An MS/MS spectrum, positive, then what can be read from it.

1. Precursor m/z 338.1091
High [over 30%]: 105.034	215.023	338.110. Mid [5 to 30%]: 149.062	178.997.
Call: Tentative composition C18H18NaO5+. The selected precursor is its M+1 isotope peak. Elutes at 122 s.

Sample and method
Organism or sample type: Homo sapiens
Acquired on: maXis
Preparation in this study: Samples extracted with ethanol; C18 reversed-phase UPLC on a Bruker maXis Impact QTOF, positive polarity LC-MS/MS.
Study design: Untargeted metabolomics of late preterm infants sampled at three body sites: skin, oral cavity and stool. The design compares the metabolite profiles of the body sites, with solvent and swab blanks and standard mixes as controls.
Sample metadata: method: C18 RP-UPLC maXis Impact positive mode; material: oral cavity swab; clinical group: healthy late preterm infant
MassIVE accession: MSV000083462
